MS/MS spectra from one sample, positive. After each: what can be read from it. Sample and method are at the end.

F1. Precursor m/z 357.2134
peak 86.0965 I=69 (C5H12N+)
peak 101.0709 I=38
peak 116.0706 I=54 (C5H10NO2+)
peak 127.0866 I=128 (C6H11N2O+)
peak 129.0658 I=42 (C5H9N2O2+)
peak 155.0815 I=125 (C7H11N2O2+)
peak 157.1336 I=32
peak 173.0921 I=105 (C7H13N2O3+)
peak 183.1492 I=134 (C10H19N2O+)
peak 187.1077 I=70 (C8H15N2O3+)
peak 226.1188 I=61 (C10H16N3O3+)
peak 229.1547 I=1000 (C11H21N2O3+)
peak 244.1290 I=102 (C10H18N3O4+)
peak 286.1755 I=80 (C13H24N3O4+)
peak 311.2072 I=40
peak 357.2140 I=48 (C16H29N4O5+ (precursor))
Result: Tentatively CCC(C)C(NC(=O)C1CCCN1C(=O)CNC(=O)C(C)N)C(=O)O or a related isomer (C16H28N4O5, [M+H]+). Likely class: Polypeptides. Eluted at 1.5 min.
Ranked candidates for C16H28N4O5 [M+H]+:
CCC(C)C(NC(=O)C1CCCN1C(=O)CNC(=O)C(C)N)C(=O)O: 0.34
CC(C)CC(NC(=O)C1CCCN1C(=O)CNC(=O)C(C)N)C(=O)O (in silico): 0.04
not listed: 0.62

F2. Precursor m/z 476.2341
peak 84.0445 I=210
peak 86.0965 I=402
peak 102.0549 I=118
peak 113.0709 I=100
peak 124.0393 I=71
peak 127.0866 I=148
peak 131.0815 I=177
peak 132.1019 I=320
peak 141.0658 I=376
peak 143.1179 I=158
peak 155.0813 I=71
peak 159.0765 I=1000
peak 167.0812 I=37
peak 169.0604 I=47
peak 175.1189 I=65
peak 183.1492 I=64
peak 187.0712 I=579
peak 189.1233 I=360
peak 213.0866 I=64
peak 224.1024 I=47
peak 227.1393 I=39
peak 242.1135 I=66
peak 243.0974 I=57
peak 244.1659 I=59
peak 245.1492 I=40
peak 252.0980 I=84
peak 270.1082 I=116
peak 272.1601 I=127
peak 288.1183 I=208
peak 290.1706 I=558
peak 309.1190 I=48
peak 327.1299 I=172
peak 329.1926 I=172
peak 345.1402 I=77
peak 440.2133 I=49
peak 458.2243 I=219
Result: Mass differences fit H2O to 458.2243. Low-mass fragments fit 159.0765 C6H11N2O3+, 155.0813 C7H11N2O2+, 143.1179 C7H15N2O+, 141.0658 C6H9N2O2+, 132.1019 C6H14NO2+, 131.0815 C5H11N2O2+, 127.0866 C6H11N2O+, 124.0393 C6H6NO2+, 113.0709 C5H9N2O+, 102.0549 C4H8NO2+, 86.0965 C5H12N+, 84.0445 C4H6NO+. Commonly read as 86.0965 (leucine or isoleucine immonium), 84.0445 (glutamate or glutamine fragment), though other structures fit. Eluted at 1.5 min.

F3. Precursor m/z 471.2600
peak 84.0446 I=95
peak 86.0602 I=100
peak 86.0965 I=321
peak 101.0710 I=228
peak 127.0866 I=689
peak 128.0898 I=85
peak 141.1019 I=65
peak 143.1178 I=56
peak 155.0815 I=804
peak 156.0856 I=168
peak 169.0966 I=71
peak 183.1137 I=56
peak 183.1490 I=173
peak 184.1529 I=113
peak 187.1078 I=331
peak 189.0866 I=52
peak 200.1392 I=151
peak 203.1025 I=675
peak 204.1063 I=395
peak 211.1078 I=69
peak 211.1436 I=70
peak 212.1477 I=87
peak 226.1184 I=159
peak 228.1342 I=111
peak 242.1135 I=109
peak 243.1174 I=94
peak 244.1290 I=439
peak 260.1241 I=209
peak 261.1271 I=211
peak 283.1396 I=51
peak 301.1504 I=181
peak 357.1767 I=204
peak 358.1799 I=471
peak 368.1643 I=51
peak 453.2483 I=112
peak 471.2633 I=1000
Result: Mass differences fit H2O to 453.2483. Low-mass fragments fit 155.0815 C7H11N2O2+, 143.1178 C7H15N2O+, 127.0866 C6H11N2O+, 101.0710 C4H9N2O+, 86.0965 C5H12N+, 86.0602 C4H8NO+, 84.0446 C4H6NO+. Commonly read as 86.0965 (leucine or isoleucine immonium), though other structures fit. Candidate ion formulas, none certain: C25H35N4O5+, score 0.33. Eluted at 1.6 min.

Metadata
Organism: Pseudomonas sp. 1606
MS platform: Q Exactive
Preparation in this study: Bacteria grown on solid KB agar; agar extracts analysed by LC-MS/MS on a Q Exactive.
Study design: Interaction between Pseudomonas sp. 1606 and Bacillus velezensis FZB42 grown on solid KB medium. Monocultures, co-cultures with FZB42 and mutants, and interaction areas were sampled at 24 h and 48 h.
Sample metadata: time: 48 h
Dataset: Pseud Bac interaction
Keywords: Bacterial interactions
